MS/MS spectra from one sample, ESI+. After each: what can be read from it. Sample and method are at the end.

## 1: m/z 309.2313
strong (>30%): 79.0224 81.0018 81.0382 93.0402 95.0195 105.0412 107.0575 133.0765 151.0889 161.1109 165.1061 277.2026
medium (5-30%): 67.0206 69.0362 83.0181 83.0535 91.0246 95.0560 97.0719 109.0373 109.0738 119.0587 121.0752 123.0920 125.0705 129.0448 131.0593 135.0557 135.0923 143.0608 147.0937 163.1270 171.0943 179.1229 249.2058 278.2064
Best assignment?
Small ions: 143.0608 C9H7N2+, 129.0448 C8H5N2+, 123.0920 C7H11N2+, 121.0752 C7H9N2+. It comes off at 5.8 min.

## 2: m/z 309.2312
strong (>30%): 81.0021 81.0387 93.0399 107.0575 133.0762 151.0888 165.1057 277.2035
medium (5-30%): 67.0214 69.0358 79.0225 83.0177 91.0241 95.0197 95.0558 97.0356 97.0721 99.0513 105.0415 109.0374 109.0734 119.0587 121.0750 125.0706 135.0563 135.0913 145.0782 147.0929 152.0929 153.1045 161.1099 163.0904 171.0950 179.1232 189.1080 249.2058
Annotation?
Precursor loses CH4O to 277.2035. Small ions: 135.0913 C8H11N2+, 133.0762 C8H9N2+. It comes off at 5.8 min.

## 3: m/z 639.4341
strong (>30%): 100.0829 285.2053 [C16H29O4+] 299.2216 327.2175 331.2142 611.4390 [C32H59N4O7+ (loss of CO)]
medium (5-30%): 86.0663 140.1194 146.0947 172.1104 173.1120 211.1291 [C7H19N2O5+] 214.1275 228.1440 229.1463 253.1785 255.1974 271.1933 287.1900 300.2268 301.2055 315.1895 317.2000 [C22H25N2+] 328.2218 332.2190 395.2498 [C16H35N4O7+] 412.3095 440.3060 458.3190 541.3826 [C29H53N2O7+ (loss of C4H6N2O)] 542.3880 612.4418 639.4342 [precursor]
weak (<5%): 109.0742 145.0769 [C9H9N2+] 277.2024
Which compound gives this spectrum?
Best ion formula, uncertain: C33H59N4O8+. (p = 0.53). It comes off at 5.8 min.

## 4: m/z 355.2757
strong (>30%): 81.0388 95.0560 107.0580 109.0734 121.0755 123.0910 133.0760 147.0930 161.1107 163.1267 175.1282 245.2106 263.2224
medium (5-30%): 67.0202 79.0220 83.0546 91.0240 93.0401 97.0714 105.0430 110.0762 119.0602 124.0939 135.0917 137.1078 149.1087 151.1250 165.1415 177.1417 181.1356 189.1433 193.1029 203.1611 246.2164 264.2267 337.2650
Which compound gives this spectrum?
Precursor loses H2O to 337.2650. Small ions: 137.1078 C8H13N2+, 135.0917 C8H11N2+, 133.0760 C8H9N2+, 123.0910 C7H11N2+, 121.0755 C7H9N2+, 119.0602 C7H7N2+. It comes off at 5.7 min.

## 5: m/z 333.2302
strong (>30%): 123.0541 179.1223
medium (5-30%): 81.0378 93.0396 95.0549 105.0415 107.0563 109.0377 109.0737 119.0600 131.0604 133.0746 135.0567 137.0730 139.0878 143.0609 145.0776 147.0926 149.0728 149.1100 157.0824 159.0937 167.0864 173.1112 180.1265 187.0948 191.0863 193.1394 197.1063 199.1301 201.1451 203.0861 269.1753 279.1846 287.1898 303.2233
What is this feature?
Small ions: 167.0864 C13H11+, 131.0604 C8H7N2+, 119.0600 C7H7N2+. It comes off at 5.7 min.

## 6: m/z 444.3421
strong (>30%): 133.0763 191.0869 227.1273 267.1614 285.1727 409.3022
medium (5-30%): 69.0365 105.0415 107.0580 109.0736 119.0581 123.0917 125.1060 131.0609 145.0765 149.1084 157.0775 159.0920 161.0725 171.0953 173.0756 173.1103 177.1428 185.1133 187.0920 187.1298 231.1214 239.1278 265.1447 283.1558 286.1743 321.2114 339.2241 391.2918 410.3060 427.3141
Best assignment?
Precursor loses NH3 to 427.3141, H2O + NH3 to 409.3022. Small ions: 159.0920 C10H11N2+, 145.0765 C9H9N2+, 133.0763 C8H9N2+, 131.0609 C8H7N2+, 123.0917 C7H11N2+. It comes off at 5.8 min.

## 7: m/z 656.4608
strong (>30%): 100.0831 285.2049 299.2219 327.2176 611.4378 [C32H59N4O7+ (loss of CH3NO)] 612.4413 639.4332 [C33H59N4O8+ (loss of NH3)]
medium (5-30%): 86.0657 133.0748 146.0938 172.1107 173.1124 211.1309 214.1266 228.1428 253.1820 255.1957 [C15H27O3+] 257.1765 [C15H21N4+] 271.1934 300.2241 301.2059 302.2087 303.1826 [C16H23N4O2+] 313.2031 [C18H25N4O+] 317.2009 [C22H25N2+] 321.1946 328.2226 339.1828 367.2532 [C15H35N4O6+] 395.2481 [C16H35N4O7+] 440.3068 [C18H42N5O7+] 458.3167 [C18H44N5O8+] 540.4039 589.3519 613.4454 640.4375
Best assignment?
C33H62N5O8+; most likely C33H58N4O8 as [M+NH4]+. No structure assigned. (p = 0.71). It comes off at 5.8 min.

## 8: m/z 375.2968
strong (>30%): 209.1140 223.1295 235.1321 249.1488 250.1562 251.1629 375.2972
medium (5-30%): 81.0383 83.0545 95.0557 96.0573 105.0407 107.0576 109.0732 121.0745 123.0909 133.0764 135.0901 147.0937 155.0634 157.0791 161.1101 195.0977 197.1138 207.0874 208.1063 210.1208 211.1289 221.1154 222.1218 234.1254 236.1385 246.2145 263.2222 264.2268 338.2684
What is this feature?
Small ions: 133.0764 C8H9N2+, 123.0909 C7H11N2+. It comes off at 5.7 min.

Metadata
Organism: Agaricus californicus
MS platform: impact HD
Sample metadata: setting: wild collected, mushroom festival, rural; extract: methanol; material: mushroom fruiting body tissue
Title: Mount Pisgah Mushrooms 2019 Samples
Tags: Mushrooms, Mount Pisgah
